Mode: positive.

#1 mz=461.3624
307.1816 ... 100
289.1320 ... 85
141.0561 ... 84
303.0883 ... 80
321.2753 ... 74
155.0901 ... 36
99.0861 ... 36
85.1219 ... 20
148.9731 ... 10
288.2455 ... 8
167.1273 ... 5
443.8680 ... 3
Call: Ion formula probably C29H49O4+. Another ion of the same compound would help confirm this. Much of the strong signal is not assigned to this ion. Observed at 44.3 min.

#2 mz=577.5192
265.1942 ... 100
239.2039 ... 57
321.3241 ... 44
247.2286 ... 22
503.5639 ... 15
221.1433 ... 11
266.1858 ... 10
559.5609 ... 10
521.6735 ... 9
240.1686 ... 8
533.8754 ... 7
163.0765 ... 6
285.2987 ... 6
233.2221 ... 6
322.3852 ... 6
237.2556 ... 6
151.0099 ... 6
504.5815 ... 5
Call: Composition C37H69O4+; not identified further. This scan alone may not settle the call. Observed at 44.4 min.

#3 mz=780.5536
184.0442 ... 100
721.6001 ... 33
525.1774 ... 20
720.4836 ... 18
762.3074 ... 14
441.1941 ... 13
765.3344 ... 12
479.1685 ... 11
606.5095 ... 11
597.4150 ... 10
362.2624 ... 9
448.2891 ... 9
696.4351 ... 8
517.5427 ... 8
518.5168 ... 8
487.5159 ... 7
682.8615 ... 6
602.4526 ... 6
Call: Ion formula probably C44H79NO8P+. Observed at 44.5 min.

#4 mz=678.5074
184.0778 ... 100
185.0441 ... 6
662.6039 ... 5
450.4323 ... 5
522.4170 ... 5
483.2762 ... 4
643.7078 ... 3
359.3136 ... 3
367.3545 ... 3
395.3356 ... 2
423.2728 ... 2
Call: Composition C36H73NO8P+; not identified further. Much of the strong signal is not assigned to this ion. Observed at 44.6 min.

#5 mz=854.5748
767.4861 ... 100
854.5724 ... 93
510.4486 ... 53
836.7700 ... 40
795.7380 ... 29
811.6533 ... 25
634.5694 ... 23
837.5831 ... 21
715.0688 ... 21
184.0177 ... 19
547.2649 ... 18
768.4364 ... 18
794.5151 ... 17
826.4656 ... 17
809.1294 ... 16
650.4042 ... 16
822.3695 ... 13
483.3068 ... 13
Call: Ion formula probably C43H85NO13P+. Another ion of the same compound would help confirm this. Much of the strong signal is not assigned to this ion. Observed at 44.6 min.

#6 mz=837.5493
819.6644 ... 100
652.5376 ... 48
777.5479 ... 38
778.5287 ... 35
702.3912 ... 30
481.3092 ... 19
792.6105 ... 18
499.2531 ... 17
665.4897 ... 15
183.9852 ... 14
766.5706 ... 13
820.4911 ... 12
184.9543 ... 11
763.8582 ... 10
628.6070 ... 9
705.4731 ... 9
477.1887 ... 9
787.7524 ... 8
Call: Ion formula probably C43H82O13P+. Another ion of the same compound would help confirm this. Observed at 44.7 min.

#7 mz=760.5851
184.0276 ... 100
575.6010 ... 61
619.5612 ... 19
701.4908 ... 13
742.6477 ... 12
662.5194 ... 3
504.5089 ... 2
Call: Likely the lipid PE 37:1 (C42H82NO8P, [M+H]+). (p = 0.75). Observed at 44.7 min.
Peak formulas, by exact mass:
184.0276 = C8H9O3P+•

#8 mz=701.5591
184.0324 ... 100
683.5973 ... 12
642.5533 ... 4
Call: Ion formula probably C39H78N2O6P+. This scan alone may not settle the call. Observed at 44.7 min.

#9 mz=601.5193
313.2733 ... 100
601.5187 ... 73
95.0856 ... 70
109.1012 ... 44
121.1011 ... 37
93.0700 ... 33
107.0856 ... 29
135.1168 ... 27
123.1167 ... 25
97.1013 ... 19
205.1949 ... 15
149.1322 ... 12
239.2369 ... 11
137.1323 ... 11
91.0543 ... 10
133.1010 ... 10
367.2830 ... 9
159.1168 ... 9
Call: Ion formula probably C39H69O4+. Observed at 44.8 min.
Peak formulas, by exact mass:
601.5187 = precursor
367.2830 = C22H39O4+
313.2733 = C19H37O3+
239.2369 = C16H31O+
205.1949 = C15H25+
159.1168 = C12H15+
149.1322 = C11H17+
137.1323 = C10H17+
135.1168 = C10H15+
133.1010 = C10H13+
123.1167 = C9H15+
121.1011 = C9H13+
109.1012 = C8H13+
107.0856 = C8H11+
97.1013 = C7H13+
95.0856 = C7H11+
93.0700 = C7H9+
91.0543 = C7H7+

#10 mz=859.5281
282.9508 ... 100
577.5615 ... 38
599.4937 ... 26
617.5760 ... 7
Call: Ion formula probably C43H81NaO13P+. This scan alone may not settle the call. Observed at 44.8 min.

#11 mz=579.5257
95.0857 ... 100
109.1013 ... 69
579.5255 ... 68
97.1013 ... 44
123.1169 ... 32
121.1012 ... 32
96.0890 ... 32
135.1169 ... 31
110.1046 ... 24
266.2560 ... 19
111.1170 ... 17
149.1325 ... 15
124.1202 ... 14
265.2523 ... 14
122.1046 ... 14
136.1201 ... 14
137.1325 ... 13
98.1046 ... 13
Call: Low-mass fragments fit 149.1325 C11H17+, 137.1325 C10H17+, 135.1169 C10H15+, 123.1169 C9H15+, 121.1012 C9H13+, 111.1170 C8H15+, 109.1013 C8H13+, 97.1013 C7H13+, 95.0857 C7H11+. Formula candidates: C39H67N2O+ 0.09. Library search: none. Observed at 44.9 min.

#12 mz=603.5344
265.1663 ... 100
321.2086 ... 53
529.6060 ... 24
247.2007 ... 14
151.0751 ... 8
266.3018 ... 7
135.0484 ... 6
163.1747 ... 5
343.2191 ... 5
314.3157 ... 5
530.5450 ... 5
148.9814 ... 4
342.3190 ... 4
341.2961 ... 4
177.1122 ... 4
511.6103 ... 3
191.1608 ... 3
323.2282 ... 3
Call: Composition C39H71O4+; not identified further. This scan alone may not settle the call. Observed at 45.3 min.

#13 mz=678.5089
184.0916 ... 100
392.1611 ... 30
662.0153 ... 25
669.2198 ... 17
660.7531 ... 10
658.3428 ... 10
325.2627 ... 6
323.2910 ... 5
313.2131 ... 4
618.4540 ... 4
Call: Ion formula probably C36H73NO8P+. This scan alone may not settle the call. Much of the strong signal is not assigned to this ion. Observed at 45.4 min.

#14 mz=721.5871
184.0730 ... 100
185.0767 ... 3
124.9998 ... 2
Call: Likely formula C39H81N2O7P ([M+H]+, ion C39H82N2O7P+). (p = 0.85). Observed at 45.4 min.
Peak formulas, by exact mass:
184.0730 = C5H15NO4P+

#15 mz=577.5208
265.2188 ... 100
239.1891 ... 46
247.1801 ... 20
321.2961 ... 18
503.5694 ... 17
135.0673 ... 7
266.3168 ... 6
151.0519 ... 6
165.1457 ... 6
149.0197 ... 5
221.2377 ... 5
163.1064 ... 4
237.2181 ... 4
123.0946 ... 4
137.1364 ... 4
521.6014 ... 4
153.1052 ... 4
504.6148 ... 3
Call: Composition C37H69O4+; not identified further. This scan alone may not settle the call. Observed at 45.5 min.

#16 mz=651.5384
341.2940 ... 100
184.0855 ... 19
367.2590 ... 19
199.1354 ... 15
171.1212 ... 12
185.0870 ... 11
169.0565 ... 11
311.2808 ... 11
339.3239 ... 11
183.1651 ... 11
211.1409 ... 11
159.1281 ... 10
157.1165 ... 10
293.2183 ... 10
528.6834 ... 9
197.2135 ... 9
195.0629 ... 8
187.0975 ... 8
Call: Composition C43H71O4+; not identified further. This scan alone may not settle the call. Much of the strong signal is not assigned to this ion. Observed at 45.6 min.

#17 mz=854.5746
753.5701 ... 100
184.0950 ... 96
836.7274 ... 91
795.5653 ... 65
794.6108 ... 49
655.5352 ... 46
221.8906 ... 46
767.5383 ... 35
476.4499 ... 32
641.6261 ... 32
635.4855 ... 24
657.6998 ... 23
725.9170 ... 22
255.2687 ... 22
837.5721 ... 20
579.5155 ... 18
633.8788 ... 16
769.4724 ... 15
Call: Ion formula probably C43H85NO13P+. Another ion of the same compound would help confirm this. Observed at 45.6 min.

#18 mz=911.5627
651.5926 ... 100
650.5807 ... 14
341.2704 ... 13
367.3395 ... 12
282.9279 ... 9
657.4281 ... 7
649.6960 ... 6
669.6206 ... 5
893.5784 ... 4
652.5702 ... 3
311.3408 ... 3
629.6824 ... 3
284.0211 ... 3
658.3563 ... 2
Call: Likely formula C49H83O13P ([M+H]+, ion C49H84O13P+). This scan alone may not settle the call. (p = 0.75). Observed at 45.6 min.
Peak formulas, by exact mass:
669.6206 = C45H81O3+
657.4281 = C39H62O6P+
651.5926 = C41H79O5+
650.5807 = C48H74+•

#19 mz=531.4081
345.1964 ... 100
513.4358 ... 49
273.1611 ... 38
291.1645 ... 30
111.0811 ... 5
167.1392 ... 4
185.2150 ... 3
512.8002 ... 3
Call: Ion formula probably C30H59O5S+. This scan alone may not settle the call. Much of the strong signal is not assigned to this ion. Observed at 45.7 min.

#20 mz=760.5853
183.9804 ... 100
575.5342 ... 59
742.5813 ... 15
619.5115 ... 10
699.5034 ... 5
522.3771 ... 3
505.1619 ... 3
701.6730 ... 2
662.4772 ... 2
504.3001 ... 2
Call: Ion formula probably C42H83NO8P+. This scan alone may not settle the call. Observed at 45.7 min.

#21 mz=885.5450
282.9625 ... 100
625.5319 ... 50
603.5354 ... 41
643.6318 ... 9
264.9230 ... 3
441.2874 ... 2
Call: Ion formula probably C47H82O13P+. Another ion of the same compound would help confirm this. Observed at 45.8 min.

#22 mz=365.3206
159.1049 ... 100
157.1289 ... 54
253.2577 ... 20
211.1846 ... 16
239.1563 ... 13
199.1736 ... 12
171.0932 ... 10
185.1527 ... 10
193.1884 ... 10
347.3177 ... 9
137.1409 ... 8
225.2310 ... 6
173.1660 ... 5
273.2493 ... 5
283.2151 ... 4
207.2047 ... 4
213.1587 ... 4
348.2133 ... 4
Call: Ion formula probably C27H41+. This scan alone may not settle the call. Observed at 45.9 min.

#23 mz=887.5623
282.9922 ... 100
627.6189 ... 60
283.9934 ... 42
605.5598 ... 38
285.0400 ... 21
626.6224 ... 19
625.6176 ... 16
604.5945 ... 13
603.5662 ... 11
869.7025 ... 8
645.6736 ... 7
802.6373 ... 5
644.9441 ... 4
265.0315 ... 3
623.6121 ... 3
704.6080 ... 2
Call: Ion formula probably C45H85NaO13P+. (p = 0.55). Observed at 45.9 min.
Peak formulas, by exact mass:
604.5945 = C44H76+•
603.5662 = C38H76NaO3+
285.0400 = C15H9O6+

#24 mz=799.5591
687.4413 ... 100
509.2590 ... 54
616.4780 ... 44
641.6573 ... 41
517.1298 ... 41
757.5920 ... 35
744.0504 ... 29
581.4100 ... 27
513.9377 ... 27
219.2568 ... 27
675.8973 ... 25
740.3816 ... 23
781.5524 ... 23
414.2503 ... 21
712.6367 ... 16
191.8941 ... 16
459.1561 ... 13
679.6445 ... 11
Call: Ion formula probably C43H80N2O9P+. Another ion of the same compound would help confirm this. Observed at 46.0 min.

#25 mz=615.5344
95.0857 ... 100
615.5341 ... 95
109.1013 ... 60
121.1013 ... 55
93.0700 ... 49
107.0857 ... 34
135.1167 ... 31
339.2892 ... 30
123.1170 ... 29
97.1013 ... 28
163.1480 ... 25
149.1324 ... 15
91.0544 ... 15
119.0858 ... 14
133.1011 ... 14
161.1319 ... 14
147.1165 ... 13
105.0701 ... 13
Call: Likely formula C40H72O5 ([M+H-H2O]+, ion C40H71O4+). (p = 0.86). Observed at 46.0 min.
Peak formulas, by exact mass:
615.5341 = precursor
339.2892 = C21H39O3+
163.1480 = C12H19+
161.1319 = C12H17+
149.1324 = C11H17+
147.1165 = C11H15+
135.1167 = C10H15+
133.1011 = C10H13+
123.1170 = C9H15+
121.1013 = C9H13+
119.0858 = C9H11+
109.1013 = C8H13+
107.0857 = C8H11+
105.0701 = C8H9+
97.1013 = C7H13+
95.0857 = C7H11+
93.0700 = C7H9+
91.0544 = C7H7+

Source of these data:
Organism: Homo sapiens
Acquired on: LTQ Orbitrap Velos
Sample: strain: Calu-3; time: 7 h; method: lipidomics LC-MS/MS, positive mode, C18 column, LTQ Orbitrap Velos; material: cultured lung cells, lipid extract; treatment: mock infection; extract: MPLEx chloroform/methanol, organic phase (lipids)
Dataset: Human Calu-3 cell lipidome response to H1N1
